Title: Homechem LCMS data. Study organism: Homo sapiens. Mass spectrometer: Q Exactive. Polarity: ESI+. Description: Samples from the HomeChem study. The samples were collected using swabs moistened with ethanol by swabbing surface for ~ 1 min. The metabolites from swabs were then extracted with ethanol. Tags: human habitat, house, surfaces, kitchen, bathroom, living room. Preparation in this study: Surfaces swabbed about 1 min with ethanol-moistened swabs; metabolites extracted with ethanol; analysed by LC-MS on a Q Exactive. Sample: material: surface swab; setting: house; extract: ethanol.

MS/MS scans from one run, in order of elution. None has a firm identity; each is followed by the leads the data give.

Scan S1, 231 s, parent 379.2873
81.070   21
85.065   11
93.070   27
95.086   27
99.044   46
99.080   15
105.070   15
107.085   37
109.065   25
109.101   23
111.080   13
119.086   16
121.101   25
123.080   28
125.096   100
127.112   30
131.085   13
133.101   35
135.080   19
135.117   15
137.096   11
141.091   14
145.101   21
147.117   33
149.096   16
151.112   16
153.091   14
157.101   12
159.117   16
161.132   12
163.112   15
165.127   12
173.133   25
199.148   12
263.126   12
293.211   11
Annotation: Tentative formulas, best first: C20H43O4S+ 0.86. The first would be C20H42O4S as [M+H]+. If C20H43O4S+: main product ions: 173.133 C13H17+, 165.127 C11H17O+, 163.112 C11H15O+, 161.132 C12H17+, 159.117 C12H15+, 153.091 C9H13O2+, 151.112 C10H15O+, 149.096 C10H13O+, 147.117 C11H15+, 145.101 C11H13+, 141.091 C8H13O2+, 137.096 C9H13O+, 135.117 C10H15+, 135.080 C9H11O+, 133.101 C10H13+, 131.085 C10H11+, 127.112 C8H15O+, 125.096 C8H13O+, 123.080 C8H11O+, 121.101 C9H13+, 119.086 C9H11+, 111.080 C7H11O+, 109.101 C8H13+, 109.065 C7H9O+, 107.085 C8H11+, 105.070 C8H9+, 99.080 C6H11O+, 99.044 C5H7O2+, 95.086 C7H11+, 93.070 C7H9+, 85.065 C5H9O+, 81.070 C6H9+.

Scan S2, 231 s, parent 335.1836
81.070   5 (C6H9+)
85.065   5 (C5H9O+)
93.070   6 (C7H9+)
95.085   7 (C7H11+)
99.044   6 (C5H7O2+)
105.070   6 (C8H9+)
107.085   9 (C8H11+)
109.065   7 (C7H9O+)
109.101   4 (C8H13+)
111.081   4 (C7H11O+)
119.086   4 (C9H11+)
121.065   3 (C8H9O+)
121.102   4 (C9H13+)
123.044   7 (C7H7O2+)
123.080   11 (C8H11O+)
125.096   12 (C8H13O+)
133.101   4 (C10H13+)
135.080   8 (C9H11O+)
147.080   3 (C10H11O+)
147.117   5 (C11H15+)
149.096   10 (C10H13O+)
151.075   9 (C9H11O2+)
151.112   4 (C10H15O+)
159.117   5 (C12H15+)
161.096   4 (C11H13O+)
167.071   5 (C9H11O3+)
171.117   4 (C13H15+)
175.112   4 (C12H15O+)
189.128   5 (C13H17O+)
259.133   5
277.144   17
277.178   31 (C15H26NaO3+)
299.201   4
317.174   6
317.211   6
335.183   100 (C17H28NaO5+ precursor)
Annotation: Ion formula probably C17H28NaO5+. This scan alone may not settle the call.

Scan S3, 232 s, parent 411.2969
79.055   6 (C6H7+)
81.070   37 (C6H9+)
83.049   4 (C5H7O+)
83.086   13 (C6H11+)
85.065   39 (C5H9O+)
87.044   7 (C4H7O2+)
93.070   5 (C7H9+)
95.049   5 (C6H7O+)
95.086   4 (C7H11+)
97.065   13 (C6H9O+)
99.044   7 (C5H7O2+)
99.080   100 (C6H11O+)
101.060   8 (C5H9O2+)
103.075   17 (C5H11O2+)
107.085   6 (C8H11+)
113.060   6 (C6H9O2+)
115.075   7 (C6H11O2+)
117.091   13 (C6H13O2+)
119.086   4 (C9H11+)
121.101   5 (C9H13+)
123.080   4 (C8H11O+)
125.096   14 (C8H13O+)
127.112   7 (C8H15O+)
129.091   4 (C7H13O2+)
133.101   4 (C10H13+)
141.091   8 (C8H13O2+)
143.107   20 (C8H15O2+)
145.101   3
149.096   5 (C10H13O+)
155.107   12 (C9H15O2+)
157.122   24 (C9H17O2+)
161.118   4
175.133   4
215.164   7 (C12H23O3+)
277.202   4
411.294   4 (C20H43O8+ precursor)
Annotation: Ion formula probably C20H43O8+. This scan alone may not settle the call.

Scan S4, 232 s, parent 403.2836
79.054   32 (C6H7+)
81.070   49 (C6H9+)
83.086   14 (C6H11+)
93.070   19 (C7H9+)
95.049   19 (C6H7O+)
95.086   63 (C7H11+)
97.101   23 (C7H13+)
99.044   16 (C5H7O2+)
101.060   18 (C5H9O2+)
105.070   37 (C8H9+)
107.085   24 (C8H11+)
109.101   17 (C8H13+)
121.101   13 (C9H13+)
123.080   100 (C8H11O+)
125.060   13 (C7H9O2+)
125.096   34 (C8H13O+)
133.101   24 (C10H13+)
137.097   15 (C9H13O+)
137.132   14 (C10H17+)
141.091   38 (C8H13O2+)
149.097   13 (C10H13O+)
151.075   49 (C9H11O2+)
151.112   16 (C10H15O+)
153.055   19 (C8H9O3+)
165.090   16
167.070   26 (C9H11O3+)
177.054   14 (C10H9O3+)
181.049   28 (C9H9O4+)
187.096   30 (C9H15O4+)
197.165   22
198.149   13
217.143   32 (C11H21O4+)
243.123   39
331.209   21
343.209   22
385.225   30
Annotation: Ion formula probably C25H39O4+.

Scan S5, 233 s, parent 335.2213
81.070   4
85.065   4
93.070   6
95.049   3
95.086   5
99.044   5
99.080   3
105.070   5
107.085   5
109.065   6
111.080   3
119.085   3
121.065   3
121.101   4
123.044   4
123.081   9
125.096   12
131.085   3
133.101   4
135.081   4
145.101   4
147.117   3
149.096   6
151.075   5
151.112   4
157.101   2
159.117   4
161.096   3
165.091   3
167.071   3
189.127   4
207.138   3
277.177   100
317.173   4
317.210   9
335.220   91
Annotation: Ion formula C20H31O4+; adduct and structure open. This scan alone may not settle the call.

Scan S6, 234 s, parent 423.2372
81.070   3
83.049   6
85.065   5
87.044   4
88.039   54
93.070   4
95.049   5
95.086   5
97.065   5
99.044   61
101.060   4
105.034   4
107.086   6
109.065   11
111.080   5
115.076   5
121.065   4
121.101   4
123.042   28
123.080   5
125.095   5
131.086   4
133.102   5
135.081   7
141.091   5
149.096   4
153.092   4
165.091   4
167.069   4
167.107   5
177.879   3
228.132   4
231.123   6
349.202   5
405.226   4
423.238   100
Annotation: By mass alone: 167.107 C10H15O2+, 165.091 C10H13O2+, 153.092 C9H13O2+, 149.096 C10H13O+, 141.091 C8H13O2+, 135.081 C9H11O+, 133.102 C10H13+, 131.086 C10H11+, 121.101 C9H13+, 121.065 C8H9O+, 115.076 C6H11O2+, 111.080 C7H11O+, 109.065 C7H9O+, 107.086 C8H11+, 101.060 C5H9O2+, 99.044 C5H7O2+, 97.065 C6H9O+, 95.086 C7H11+, 95.049 C6H7O+, 93.070 C7H9+, 88.039 C3H6NO2+, 87.044 C4H7O2+, 85.065 C5H9O+, 83.049 C5H7O+, 81.070 C6H9+.

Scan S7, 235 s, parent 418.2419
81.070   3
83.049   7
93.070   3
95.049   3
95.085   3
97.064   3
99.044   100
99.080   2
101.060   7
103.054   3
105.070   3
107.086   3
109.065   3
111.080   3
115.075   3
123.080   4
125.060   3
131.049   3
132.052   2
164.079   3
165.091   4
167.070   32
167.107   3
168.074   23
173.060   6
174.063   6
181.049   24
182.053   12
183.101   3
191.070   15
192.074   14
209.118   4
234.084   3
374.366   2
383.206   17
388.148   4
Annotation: Mass differences fit H2O + NH3 to 383.206. By mass alone: 101.060 C5H9O2+, 99.044 C5H7O2+, 83.049 C5H7O+.

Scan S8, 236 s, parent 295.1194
81.070   17 (C6H9+)
83.049   14 (C5H7O+)
93.070   21 (C7H9+)
95.049   16 (C6H7O+)
95.085   21 (C7H11+)
97.065   15 (C6H9O+)
99.044   13 (C5H7O2+)
99.081   13 (C6H11O+)
105.070   12 (C8H9+)
107.086   18 (C8H11+)
109.065   19 (C7H9O+)
111.081   14 (C7H11O+)
121.101   20 (C9H13+)
123.080   15 (C8H11O+)
125.059   35 (C7H9O2+)
125.096   13 (C8H13O+)
127.112   19 (C8H15O+)
133.101   16 (C10H13+)
151.075   13 (C9H11O2+)
151.112   13 (C10H15O+)
153.055   32 (C8H9O3+)
155.070   31 (C8H11O3+)
163.112   21 (C11H15O+)
167.070   100 (C9H11O3+)
179.070   19 (C10H11O3+)
181.050   15 (C9H9O4+)
181.122   13 (C11H17O2+)
183.066   22 (C9H11O4+)
190.099   14 (C12H14O2+•)
191.107   21 (C12H15O2+)
209.117   65 (C12H17O3+)
211.059   23 (C10H11O5+)
221.117   67 (C13H17O3+)
249.111   14 (C14H17O4+)
277.179   18
295.118   84 (C15H19O6+ precursor)
Annotation: Ion formula probably C15H19O6+.
Possible structures for C15H18O6 [M+H]+ (probability): Tutin, C=C(C)C1C2OC(=O)C1C1(O)C3OC3C3(CO3)C1(C)C2O: 0.12; Corianin, C=C(C)C1C2OC(=O)C1C1(O)C3OC3C3(O)COC2C31C: 0.04; none of these: 0.84

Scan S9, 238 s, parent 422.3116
79.054   14 (C6H7+)
81.070   31 (C6H9+)
83.086   18 (C6H11+)
83.931   12
93.070   22 (C7H9+)
95.086   28 (C7H11+)
97.101   16 (C7H13+)
99.044   14 (C5H7O2+)
105.033   15 (C7H5O+)
107.085   17 (C8H11+)
109.101   74 (C8H13+)
109.922   11
119.086   15 (C9H11+)
121.101   22 (C9H13+)
125.096   23 (C8H13O+)
149.133   36 (C11H17+)
153.090   13 (C9H13O2+)
159.176   12
170.983   13
173.117   28 (C9H17O3+)
177.128   17 (C12H17O+)
193.124   12
229.143   100 (C12H21O4+)
269.175   48
Annotation: Ion C21H44NO7+, likely [M+NH4]+ of C21H40O7; structure open. Likely class: Fatty Acyls.

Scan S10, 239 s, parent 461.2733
81.070   1 (C6H9+)
83.049   1 (C5H7O+)
85.065   1 (C5H9O+)
93.070   1 (C7H9+)
95.049   1 (C6H7O+)
95.086   1 (C7H11+)
99.044   2 (C5H7O2+)
107.086   1 (C8H11+)
109.065   1 (C7H9O+)
109.101   1 (C8H13+)
111.080   1 (C7H11O+)
119.086   1 (C9H11+)
121.102   1 (C9H13+)
123.044   1 (C7H7O2+)
123.081   1 (C8H11O+)
125.096   2 (C8H13O+)
133.101   1 (C10H13+)
135.081   1 (C9H11O+)
137.096   1 (C9H13O+)
145.101   1 (C11H13+)
147.117   1 (C11H15+)
149.096   1 (C10H13O+)
159.118   1 (C12H15+)
161.096   1 (C11H13O+)
163.112   1 (C11H15O+)
165.091   1 (C10H13O2+)
171.116   1
228.023   1
287.146   14 (C12H24NaO6+)
313.198   3 (C15H30NaO5+)
329.194   1 (C15H30NaO6+)
371.240   16 (C18H36NaO6+)
371.284   1
389.250   1 (C18H38NaO7+)
403.231   2
461.272   100 (C21H42NaO9+ precursor)
Annotation: Ion formula probably C21H42NaO9+. Another ion of the same compound would help confirm this.

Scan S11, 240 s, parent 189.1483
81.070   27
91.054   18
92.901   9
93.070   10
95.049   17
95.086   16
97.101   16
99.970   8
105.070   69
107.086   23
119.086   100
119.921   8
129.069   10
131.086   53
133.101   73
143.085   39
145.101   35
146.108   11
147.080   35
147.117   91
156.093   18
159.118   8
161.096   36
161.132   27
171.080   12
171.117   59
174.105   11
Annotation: Ion C10H21O3+, likely [M+H]+ of C10H20O3; structure open.

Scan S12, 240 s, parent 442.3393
81.070   3
92.109   2
95.027   2
97.065   3
99.044   5 (C5H7O2+)
99.081   8 (C6H11O+)
101.096   2
111.079   2
115.075   10 (C6H11O2+)
117.091   100 (C6H13O2+)
121.101   2
123.080   3
125.096   3
133.102   2
144.183   2
149.096   2
153.090   3
175.133   33 (C9H19O3+)
233.174   11 (C12H25O4+)
251.186   5 (C12H27O5+)
344.177   3
389.234   3
424.242   3
425.310   16 (C21H45O8+)
Annotation: [M+NH4]+ of C21H44O8, probably PPG (7), CC(O)COC(C)COC(C)COC(C)COC(C)COC(C)COC(C)CO. Likely class: Organooxygen compounds.
Possible structures for C21H44O8 [M+NH4]+ (probability): PPG (7), CC(O)COC(C)COC(C)COC(C)COC(C)COC(C)COC(C)CO: 0.75; CC(O)COCC(C)OCC(C)OCC(C)OCC(C)OCC(C)OCC(C)O: 0.04; none of these: 0.21

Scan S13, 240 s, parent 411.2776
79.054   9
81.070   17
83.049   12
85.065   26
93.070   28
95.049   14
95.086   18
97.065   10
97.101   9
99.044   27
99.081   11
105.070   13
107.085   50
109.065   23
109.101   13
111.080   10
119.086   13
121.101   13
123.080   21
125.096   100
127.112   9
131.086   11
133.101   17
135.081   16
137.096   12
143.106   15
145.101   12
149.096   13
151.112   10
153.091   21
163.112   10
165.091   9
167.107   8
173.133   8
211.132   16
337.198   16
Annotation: By mass alone: 173.133 C13H17+, 163.112 C11H15O+, 151.112 C10H15O+, 149.096 C10H13O+, 145.101 C11H13+, 137.096 C9H13O+, 135.081 C9H11O+, 133.101 C10H13+, 131.086 C10H11+, 127.112 C8H15O+, 125.096 C8H13O+, 123.080 C8H11O+, 121.101 C9H13+, 119.086 C9H11+, 111.080 C7H11O+, 109.101 C8H13+, 109.065 C7H9O+, 107.085 C8H11+, 105.070 C8H9+, 99.081 C6H11O+, 99.044 C5H7O2+, 97.101 C7H13+, 97.065 C6H9O+, 95.086 C7H11+, 95.049 C6H7O+, 93.070 C7H9+, 85.065 C5H9O+, 83.049 C5H7O+, 81.070 C6H9+, 79.054 C6H7+. Tentative formulas, best first: C20H43O6S+ 0.25.

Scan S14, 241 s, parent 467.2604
81.070   3
83.049   3
93.070   2
95.049   2
99.044   3
101.060   2
107.085   3
109.065   2
111.042   3
119.085   2
121.101   2
123.042   5 (C5H8NaO2+)
123.081   2
125.096   4 (C8H13O+)
127.076   2
133.101   2
135.080   2
137.059   4 (C8H9O2+)
137.096   2
145.102   2
165.089   2
167.068   7 (C7H12NaO3+)
207.099   5 (C10H16NaO3+)
228.131   2
233.115   9 (C12H18NaO3+)
251.125   100 (C12H20NaO4+)
265.141   11 (C13H22NaO4+)
275.126   3
291.157   6 (C15H24NaO4+)
293.136   19 (C14H22NaO5+)
309.167   8 (C15H26NaO5+)
325.161   4
351.179   6 (C17H28NaO6+)
409.221   2
449.250   5 (C23H38NaO7+)
467.260   58 (C23H40NaO8+ precursor)
Annotation: Ion formula probably C23H40NaO8+. This scan alone may not settle the call.

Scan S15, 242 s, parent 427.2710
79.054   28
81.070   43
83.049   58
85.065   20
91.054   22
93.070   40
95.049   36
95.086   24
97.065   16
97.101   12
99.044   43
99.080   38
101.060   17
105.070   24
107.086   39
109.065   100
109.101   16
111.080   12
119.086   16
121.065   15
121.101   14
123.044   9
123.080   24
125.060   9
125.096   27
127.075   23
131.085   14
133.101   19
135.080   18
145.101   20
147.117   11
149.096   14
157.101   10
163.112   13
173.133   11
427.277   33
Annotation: By mass alone: 173.133 C13H17+, 163.112 C11H15O+, 157.101 C12H13+, 147.117 C11H15+, 145.101 C11H13+, 135.080 C9H11O+, 133.101 C10H13+, 131.085 C10H11+, 127.075 C7H11O2+, 125.096 C8H13O+, 125.060 C7H9O2+, 121.101 C9H13+, 121.065 C8H9O+, 119.086 C9H11+, 109.101 C8H13+, 109.065 C7H9O+, 107.086 C8H11+, 105.070 C8H9+, 101.060 C5H9O2+, 99.080 C6H11O+, 99.044 C5H7O2+, 97.101 C7H13+, 97.065 C6H9O+, 95.086 C7H11+, 95.049 C6H7O+, 93.070 C7H9+, 91.054 C7H7+, 85.065 C5H9O+, 83.049 C5H7O+, 81.070 C6H9+, 79.054 C6H7+. Commonly read as 91.054 (benzyl or tropylium), though other structures fit. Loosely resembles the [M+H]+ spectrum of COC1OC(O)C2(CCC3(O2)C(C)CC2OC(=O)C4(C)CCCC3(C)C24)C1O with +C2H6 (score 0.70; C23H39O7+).

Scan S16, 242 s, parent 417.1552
79.054   2
81.070   2
83.086   6 (C6H11+)
95.049   2
97.065   6 (C6H9O+)
99.044   3
103.054   3
107.049   5 (C7H7O+)
109.064   2
115.075   39 (C6H11O2+)
117.070   2
123.044   2
125.096   2
128.107   2
131.049   4
145.065   5 (C10H9O+)
148.052   3
163.076   4 (C10H11O2+)
167.070   100 (C9H11O3+)
171.065   3
171.113   23
173.060   23 (C11H9O2+)
175.075   2
180.138   2
181.049   53 (C9H9O4+)
191.070   19 (C11H11O3+)
205.085   5 (C12H13O3+)
233.081   7 (C13H13O4+)
235.097   5 (C13H15O4+)
247.153   2
285.181   2
329.103   2
381.135   2
387.143   9 (C21H23O7+)
399.143   2
417.154   19 (C22H25O8+ precursor)
Annotation: Ion formula probably C22H25O8+.
Possible structures for C22H26O9 [M+H-H2O]+ (probability): Ciwujiatone, COc1cc(C(=O)C2COC(c3cc(OC)c(O)c(OC)c3)C2CO)cc(OC)c1O: 0.20; none of these: 0.80
